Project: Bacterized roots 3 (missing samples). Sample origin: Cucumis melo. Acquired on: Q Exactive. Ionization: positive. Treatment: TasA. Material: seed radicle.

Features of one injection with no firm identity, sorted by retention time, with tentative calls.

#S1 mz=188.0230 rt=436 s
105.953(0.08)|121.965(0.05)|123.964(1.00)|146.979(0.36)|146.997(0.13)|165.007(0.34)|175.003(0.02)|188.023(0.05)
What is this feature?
Probably not a sample metabolite as such: iron adduct ion, FeC5H12N2O2+. (p = 0.81)

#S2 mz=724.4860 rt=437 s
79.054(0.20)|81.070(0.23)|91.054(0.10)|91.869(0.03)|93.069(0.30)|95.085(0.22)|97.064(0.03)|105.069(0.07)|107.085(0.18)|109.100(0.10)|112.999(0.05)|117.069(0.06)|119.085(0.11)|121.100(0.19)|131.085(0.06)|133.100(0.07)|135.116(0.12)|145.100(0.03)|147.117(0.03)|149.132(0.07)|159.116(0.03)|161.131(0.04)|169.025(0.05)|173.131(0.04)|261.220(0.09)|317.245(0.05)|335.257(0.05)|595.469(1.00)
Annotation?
Best ion formula, uncertain: C40H71NO8P+. (p = 0.86).
Peak assignments: 79.054 C6H7+ | 81.070 C6H9+ | 91.054 C7H7+ | 93.069 C7H9+ | 95.085 C7H11+ | 105.069 C8H9+ | 107.085 C8H11+ | 109.100 C8H13+ | 112.999 CH6O4P+ | 117.069 C9H9+ | 119.085 C9H11+ | 121.100 C9H13+ | 131.085 C10H11+ | 133.100 C10H13+ | 135.116 C10H15+ | 149.132 C11H17+ | 169.025 C4H10O5P+ | 173.131 C13H17+ | 261.220 C18H29O+ | 317.245 C21H33O2+ | 335.257 C21H35O3+ | 595.469 C39H63O4+

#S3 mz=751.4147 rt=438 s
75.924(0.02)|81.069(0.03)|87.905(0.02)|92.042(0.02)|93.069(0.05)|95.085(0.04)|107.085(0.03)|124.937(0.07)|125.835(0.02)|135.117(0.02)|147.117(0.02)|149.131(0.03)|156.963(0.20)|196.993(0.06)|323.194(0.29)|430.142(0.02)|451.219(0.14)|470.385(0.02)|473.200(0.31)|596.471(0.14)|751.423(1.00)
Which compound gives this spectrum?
Small ions: 149.131 C11H17+, 107.085 C8H11+, 95.085 C7H11+, 93.069 C7H9+, 81.069 C6H9+.

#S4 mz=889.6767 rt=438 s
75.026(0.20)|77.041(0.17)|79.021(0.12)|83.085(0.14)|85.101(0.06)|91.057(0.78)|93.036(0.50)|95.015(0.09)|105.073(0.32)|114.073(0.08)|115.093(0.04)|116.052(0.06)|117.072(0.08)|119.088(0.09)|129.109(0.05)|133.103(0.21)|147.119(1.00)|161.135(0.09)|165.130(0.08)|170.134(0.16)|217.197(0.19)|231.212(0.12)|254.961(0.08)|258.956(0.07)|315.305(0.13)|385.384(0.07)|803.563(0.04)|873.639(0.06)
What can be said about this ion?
Small ions: 85.101 C6H13+, 83.085 C6H11+.

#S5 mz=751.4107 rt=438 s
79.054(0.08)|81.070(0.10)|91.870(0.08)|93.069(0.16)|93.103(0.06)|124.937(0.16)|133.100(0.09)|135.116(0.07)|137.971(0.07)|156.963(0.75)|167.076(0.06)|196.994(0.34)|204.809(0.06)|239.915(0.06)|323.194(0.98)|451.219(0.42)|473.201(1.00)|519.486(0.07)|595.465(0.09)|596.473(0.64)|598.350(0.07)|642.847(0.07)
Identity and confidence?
Small ions: 135.116 C10H15+, 133.100 C10H13+, 93.069 C7H9+, 81.070 C6H9+, 79.054 C6H7+.

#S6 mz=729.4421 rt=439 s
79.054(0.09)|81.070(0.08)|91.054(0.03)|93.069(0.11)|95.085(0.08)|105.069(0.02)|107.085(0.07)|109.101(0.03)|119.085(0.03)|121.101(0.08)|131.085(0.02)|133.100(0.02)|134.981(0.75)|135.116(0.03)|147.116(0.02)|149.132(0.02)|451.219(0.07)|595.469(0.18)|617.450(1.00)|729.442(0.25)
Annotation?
[M+Na]+ of C40H67O8P; probably CCC=CCC=CCC=CCCCCCCCC(=O)OCC(COP(=O)(O)OC)OC(=O)CCCCCCCC=CCC=CCC=CCC or a near isomer. Class: Glycerophospholipids. This scan alone may not settle the call. (p = 0.85).
Possible structures for C40H67O8P [M+Na]+ (probability): 42% CCC=CCC=CCC=CCCCCCCCC(=O)OCC(COP(=O)(O)OC)OC(=O)CCCCCCCC=CCC=CCC=CCC | 6% CCC=CCC=CCC=CCC=CCCCCCCC(=O)OC(COC(=O)CCCCCCCC=CCC=CCCC)COP(=O)(O)OC | 52% not listed
Peak assignments: 79.054 C6H7+ | 81.070 C6H9+ | 93.069 C7H9+ | 95.085 C7H11+ | 107.085 C8H11+ | 121.101 C9H13+ | 134.981 CH5NaO4P+ | 451.219 C22H37NaO6P+ | 595.469 C39H63O4+ | 729.442 C40H67NaO8P+ (precursor)

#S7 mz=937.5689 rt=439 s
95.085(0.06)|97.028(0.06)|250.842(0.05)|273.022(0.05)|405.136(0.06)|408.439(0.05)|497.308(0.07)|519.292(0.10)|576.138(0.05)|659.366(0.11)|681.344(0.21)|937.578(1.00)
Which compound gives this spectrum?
Small ions: 97.028 C5H5O2+, 95.085 C7H11+.

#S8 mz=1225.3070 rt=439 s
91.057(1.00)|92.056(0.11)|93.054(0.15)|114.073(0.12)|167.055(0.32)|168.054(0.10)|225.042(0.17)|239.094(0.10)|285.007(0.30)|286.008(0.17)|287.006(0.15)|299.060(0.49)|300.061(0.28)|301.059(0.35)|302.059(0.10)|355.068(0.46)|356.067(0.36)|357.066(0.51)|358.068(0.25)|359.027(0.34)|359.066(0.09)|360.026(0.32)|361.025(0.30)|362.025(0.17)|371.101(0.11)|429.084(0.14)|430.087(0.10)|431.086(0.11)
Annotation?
Small ions: 168.054 C10H6N3+, 93.054 C3H9O3+.

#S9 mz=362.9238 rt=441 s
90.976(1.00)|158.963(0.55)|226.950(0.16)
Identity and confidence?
Probably not a sample metabolite as such: salt cluster ion, C5H5O10Na6+. (p = 0.94)

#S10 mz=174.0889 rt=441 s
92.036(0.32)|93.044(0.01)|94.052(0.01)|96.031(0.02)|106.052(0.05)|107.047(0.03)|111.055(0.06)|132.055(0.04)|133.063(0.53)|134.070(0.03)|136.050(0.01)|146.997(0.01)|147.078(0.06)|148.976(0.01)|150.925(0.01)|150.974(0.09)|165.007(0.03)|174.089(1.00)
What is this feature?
Mass differences fit HCN to 147.078. Small ions: 132.055 C7H6N3+.

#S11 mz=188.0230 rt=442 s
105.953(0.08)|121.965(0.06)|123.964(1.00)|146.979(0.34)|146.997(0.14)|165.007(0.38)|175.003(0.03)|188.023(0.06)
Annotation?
Probably not a sample metabolite as such: iron adduct ion, FeC5H12N2O2+. (p = 0.81)

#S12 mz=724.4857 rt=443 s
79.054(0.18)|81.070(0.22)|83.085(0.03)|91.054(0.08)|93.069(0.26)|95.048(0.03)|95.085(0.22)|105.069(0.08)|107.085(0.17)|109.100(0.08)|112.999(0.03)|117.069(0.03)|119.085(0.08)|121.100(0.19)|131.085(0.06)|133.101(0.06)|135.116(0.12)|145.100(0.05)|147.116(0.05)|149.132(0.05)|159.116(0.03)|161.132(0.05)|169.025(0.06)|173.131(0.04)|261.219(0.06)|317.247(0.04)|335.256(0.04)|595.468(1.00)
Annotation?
[M+NH4]+ of C40H67O8P; probably CCC=CCC=CCC=CCCCCCCCC(=O)OCC(COP(=O)(O)OC)OC(=O)CCCCCCCC=CCC=CCC=CCC or a near isomer. (p = 0.81).
Possible structures for C40H67O8P [M+NH4]+ (probability): 81% CCC=CCC=CCC=CCCCCCCCC(=O)OCC(COP(=O)(O)OC)OC(=O)CCCCCCCC=CCC=CCC=CCC | 19% not listed
Peak assignments: 79.054 C6H7+ | 81.070 C6H9+ | 91.054 C7H7+ | 93.069 C7H9+ | 95.085 C7H11+ | 105.069 C8H9+ | 107.085 C8H11+ | 109.100 C8H13+ | 119.085 C9H11+ | 121.100 C9H13+ | 131.085 C10H11+ | 133.101 C10H13+ | 135.116 C10H15+ | 145.100 C11H13+ | 147.116 C11H15+ | 149.132 C11H17+ | 161.132 C12H17+ | 169.025 C4H10O5P+ | 261.219 C18H29O+ | 317.247 C21H33O2+ | 335.256 C21H35O3+ | 595.468 C39H63O4+

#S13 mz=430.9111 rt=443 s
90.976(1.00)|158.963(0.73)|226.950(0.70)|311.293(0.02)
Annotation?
Probably not a sample metabolite as such: salt cluster ion, C6H6O12Na7+. (p = 0.84)

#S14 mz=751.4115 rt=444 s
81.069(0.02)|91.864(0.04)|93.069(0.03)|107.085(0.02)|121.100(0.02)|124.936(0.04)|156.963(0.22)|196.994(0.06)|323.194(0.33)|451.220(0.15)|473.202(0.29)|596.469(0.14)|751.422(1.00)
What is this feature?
Small ions: 121.100 C9H13+, 107.085 C8H11+, 93.069 C7H9+, 81.069 C6H9+.

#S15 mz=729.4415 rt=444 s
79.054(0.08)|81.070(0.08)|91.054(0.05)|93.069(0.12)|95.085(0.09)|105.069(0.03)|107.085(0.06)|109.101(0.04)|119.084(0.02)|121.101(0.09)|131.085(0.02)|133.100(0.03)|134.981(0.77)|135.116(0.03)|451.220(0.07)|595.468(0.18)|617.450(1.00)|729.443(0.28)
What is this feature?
Ion formula C40H67NaO8P+; adduct and structure open. Class: Glycerophospholipids. (p = 0.97).
Peak assignments: 79.054 C6H7+ | 81.070 C6H9+ | 91.054 C7H7+ | 93.069 C7H9+ | 95.085 C7H11+ | 107.085 C8H11+ | 109.101 C8H13+ | 121.101 C9H13+ | 134.981 CH5NaO4P+ | 595.468 C39H63O4+ | 729.443 C40H67NaO8P+ (precursor)

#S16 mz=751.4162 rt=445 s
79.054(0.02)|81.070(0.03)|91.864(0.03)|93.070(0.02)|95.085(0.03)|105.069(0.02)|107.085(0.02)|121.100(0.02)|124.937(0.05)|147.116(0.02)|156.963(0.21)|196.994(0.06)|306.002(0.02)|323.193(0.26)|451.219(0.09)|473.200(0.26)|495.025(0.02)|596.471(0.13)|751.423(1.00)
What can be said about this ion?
Small ions: 147.116 C11H15+, 121.100 C9H13+, 107.085 C8H11+, 105.069 C8H9+, 95.085 C7H11+, 93.070 C7H9+, 81.070 C6H9+, 79.054 C6H7+.

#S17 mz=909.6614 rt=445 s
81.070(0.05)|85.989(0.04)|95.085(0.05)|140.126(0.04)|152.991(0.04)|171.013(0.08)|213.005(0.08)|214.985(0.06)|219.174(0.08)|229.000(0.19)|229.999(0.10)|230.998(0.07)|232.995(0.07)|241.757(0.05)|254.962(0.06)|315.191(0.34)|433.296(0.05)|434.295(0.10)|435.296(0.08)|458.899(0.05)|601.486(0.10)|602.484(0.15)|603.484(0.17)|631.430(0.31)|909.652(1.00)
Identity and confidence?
Small ions: 95.085 C7H11+, 81.070 C6H9+.

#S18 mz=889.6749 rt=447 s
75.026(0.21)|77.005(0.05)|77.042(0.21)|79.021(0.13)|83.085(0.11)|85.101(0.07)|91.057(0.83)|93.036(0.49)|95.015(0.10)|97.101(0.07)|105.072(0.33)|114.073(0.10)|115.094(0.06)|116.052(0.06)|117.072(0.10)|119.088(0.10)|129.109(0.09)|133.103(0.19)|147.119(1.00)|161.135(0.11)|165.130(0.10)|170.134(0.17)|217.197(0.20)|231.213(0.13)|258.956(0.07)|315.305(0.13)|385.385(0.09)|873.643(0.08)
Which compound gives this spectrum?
Small ions: 97.101 C7H13+, 85.101 C6H13+, 83.085 C6H11+.

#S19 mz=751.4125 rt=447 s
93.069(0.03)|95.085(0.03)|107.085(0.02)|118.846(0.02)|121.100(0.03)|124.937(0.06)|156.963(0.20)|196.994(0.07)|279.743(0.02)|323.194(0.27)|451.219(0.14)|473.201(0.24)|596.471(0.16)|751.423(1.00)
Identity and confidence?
Small ions: 121.100 C9H13+, 107.085 C8H11+, 95.085 C7H11+, 93.069 C7H9+.
